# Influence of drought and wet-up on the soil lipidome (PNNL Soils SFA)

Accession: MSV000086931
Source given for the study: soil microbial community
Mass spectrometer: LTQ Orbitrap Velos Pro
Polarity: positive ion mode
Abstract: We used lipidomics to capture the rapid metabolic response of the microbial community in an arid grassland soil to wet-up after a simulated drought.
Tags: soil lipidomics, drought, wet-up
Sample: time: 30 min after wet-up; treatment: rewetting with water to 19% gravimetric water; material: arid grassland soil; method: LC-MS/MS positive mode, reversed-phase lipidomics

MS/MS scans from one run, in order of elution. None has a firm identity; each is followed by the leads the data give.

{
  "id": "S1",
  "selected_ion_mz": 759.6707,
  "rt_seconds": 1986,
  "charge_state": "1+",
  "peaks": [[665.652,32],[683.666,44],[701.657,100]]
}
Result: Ranked ion formulas (unconfirmed): C44H92N2O5P+, score 0.08.

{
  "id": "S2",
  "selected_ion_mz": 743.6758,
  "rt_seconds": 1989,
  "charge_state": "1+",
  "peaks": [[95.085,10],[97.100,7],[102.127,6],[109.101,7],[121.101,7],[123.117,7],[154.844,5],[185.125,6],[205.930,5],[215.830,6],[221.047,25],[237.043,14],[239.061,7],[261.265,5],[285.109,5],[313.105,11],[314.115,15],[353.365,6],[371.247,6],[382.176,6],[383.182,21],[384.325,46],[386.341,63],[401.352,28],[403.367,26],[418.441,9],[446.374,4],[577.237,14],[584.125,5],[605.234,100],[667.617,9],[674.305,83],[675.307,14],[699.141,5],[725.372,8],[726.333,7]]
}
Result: Composition C49H88N2NaO+; not identified further. This scan alone may not settle the call.

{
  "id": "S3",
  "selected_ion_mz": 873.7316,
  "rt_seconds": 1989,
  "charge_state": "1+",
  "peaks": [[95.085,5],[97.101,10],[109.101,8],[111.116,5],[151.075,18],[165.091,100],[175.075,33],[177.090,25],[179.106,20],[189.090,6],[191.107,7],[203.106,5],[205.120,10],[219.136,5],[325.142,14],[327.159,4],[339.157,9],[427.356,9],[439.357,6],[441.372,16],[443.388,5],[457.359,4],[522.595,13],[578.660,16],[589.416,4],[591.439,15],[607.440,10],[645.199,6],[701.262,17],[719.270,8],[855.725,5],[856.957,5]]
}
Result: Small ions: 111.116 C8H15+, 109.101 C8H13+, 97.101 C7H13+.

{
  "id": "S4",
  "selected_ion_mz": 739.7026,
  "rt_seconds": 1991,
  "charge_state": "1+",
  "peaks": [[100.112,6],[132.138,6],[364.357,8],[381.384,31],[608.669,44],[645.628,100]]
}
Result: Ranked ion formulas (unconfirmed): C49H91N2O2+, score 0.47. Small ions: 132.138 C7H18NO+, 100.112 C6H14N+.

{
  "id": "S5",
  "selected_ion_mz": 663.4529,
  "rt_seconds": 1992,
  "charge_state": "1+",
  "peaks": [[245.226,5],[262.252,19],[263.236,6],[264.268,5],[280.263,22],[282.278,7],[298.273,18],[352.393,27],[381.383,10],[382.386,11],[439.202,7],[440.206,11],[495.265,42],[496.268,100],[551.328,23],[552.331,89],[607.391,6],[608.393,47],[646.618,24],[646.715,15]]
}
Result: Composition C42H64O4P+; not identified further. Much of the strong signal is not assigned to this ion.

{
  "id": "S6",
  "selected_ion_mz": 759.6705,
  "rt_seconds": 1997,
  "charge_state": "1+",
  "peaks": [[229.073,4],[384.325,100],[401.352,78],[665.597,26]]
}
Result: Ranked ion formulas (unconfirmed): C44H92N2O5P+, score 0.16.

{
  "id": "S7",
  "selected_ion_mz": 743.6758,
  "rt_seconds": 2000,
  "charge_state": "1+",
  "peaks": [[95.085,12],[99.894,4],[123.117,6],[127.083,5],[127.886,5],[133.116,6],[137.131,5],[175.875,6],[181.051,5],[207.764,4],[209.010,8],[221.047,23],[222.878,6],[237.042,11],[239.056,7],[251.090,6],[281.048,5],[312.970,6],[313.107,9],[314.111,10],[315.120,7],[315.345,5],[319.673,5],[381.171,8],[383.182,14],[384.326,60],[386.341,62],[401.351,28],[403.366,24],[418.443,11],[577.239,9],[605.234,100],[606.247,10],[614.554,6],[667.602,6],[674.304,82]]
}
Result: Ion formula probably C49H88N2NaO+. This scan alone may not settle the call.

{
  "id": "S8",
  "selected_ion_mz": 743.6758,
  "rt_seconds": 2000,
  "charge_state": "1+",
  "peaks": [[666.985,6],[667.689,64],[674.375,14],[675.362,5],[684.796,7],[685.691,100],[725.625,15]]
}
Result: Ion formula probably C49H88N2NaO+. This scan alone may not settle the call. Much of the strong signal is not assigned to this ion.

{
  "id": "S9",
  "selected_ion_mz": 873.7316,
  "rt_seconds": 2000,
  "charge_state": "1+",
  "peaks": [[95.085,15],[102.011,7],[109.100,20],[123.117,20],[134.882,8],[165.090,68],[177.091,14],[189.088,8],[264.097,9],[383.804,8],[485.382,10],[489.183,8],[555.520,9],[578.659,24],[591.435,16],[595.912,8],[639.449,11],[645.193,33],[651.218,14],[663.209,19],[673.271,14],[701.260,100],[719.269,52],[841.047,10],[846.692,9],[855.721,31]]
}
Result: Neutral losses: H2O to 855.721. Small ions: 123.117 C9H15+, 109.100 C8H13+, 95.085 C7H11+.

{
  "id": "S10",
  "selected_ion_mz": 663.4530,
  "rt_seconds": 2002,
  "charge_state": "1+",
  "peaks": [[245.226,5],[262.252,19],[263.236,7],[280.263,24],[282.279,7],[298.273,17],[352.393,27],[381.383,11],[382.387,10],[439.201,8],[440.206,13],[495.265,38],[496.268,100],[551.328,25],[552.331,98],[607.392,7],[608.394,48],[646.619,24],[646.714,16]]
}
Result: Composition C42H64O4P+; not identified further. Much of the strong signal is not assigned to this ion.

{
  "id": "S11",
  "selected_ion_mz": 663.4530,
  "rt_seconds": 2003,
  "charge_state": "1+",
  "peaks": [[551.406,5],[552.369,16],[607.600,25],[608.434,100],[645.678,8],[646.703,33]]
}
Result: [M+H]+ of C42H63O4P, probably Tris(2,4-di-tert-butylphenyl)phosphate, CC(C)(C)c1ccc(OP(=O)(Oc2ccc(C(C)(C)C)cc2C(C)(C)C)Oc2ccc(C(C)(C)C)cc2C(C)(C)C)c(C(C)(C)C)c1. Class: Organic phosphoric acids and derivatives. This scan alone may not settle the call.
Candidates for C42H63O4P [M+H]+, with the chance of each: Tris(2,4-di-tert-butylphenyl)phosphate, CC(C)(C)c1ccc(OP(=O)(Oc2ccc(C(C)(C)C)cc2C(C)(C)C)Oc2ccc(C(C)(C)C)cc2C(C)(C)C)c(C(C)(C)C)c1, p=77%; something else, p=23%
Assigned peaks: 552.369: C35H53O3P+•; 608.434: C39H61O3P+•

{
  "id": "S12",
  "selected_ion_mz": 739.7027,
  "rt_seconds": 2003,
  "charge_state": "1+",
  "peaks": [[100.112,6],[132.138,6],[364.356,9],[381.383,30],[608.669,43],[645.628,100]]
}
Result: Ranked ion formulas (unconfirmed): C49H91N2O2+, score 0.50. Small ions: 132.138 C7H18NO+, 100.112 C6H14N+.

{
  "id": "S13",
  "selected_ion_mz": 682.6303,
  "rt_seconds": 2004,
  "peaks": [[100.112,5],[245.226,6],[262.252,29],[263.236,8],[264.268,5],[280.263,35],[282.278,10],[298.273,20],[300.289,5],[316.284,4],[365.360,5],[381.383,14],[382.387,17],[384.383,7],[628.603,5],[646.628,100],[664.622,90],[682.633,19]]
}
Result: Ion formula probably C42H84NO5+. Class: Sphingolipids.
Assigned peaks: 100.112: C6H14N+; 245.226: C18H29+; 262.252: C18H32N+; 263.236: C18H31O+; 264.268: C18H34N+; 280.263: C18H34NO+; 282.278: C18H36NO+; 298.273: C18H36NO2+; 300.289: C18H38NO2+; 316.284: C18H38NO3+; 384.383: C24H50NO2+; 628.603: C42H78NO2+ (loss of 3 H2O); 664.622: C42H82NO4+ (loss of H2O); 682.633: C42H84NO5+ (precursor)

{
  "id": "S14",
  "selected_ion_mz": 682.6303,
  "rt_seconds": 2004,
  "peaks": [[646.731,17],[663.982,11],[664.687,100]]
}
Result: Reads as inorganic or metal-containing ion.

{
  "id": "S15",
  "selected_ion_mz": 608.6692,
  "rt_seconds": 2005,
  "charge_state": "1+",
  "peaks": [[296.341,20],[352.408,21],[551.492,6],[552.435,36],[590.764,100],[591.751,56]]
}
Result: Reads as inorganic or metal-containing ion. This scan alone may not settle the call.

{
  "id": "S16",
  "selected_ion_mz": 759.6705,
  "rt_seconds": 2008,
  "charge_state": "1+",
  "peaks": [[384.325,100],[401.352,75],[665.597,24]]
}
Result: Ranked ion formulas (unconfirmed): C44H92N2O5P+, score 0.10.
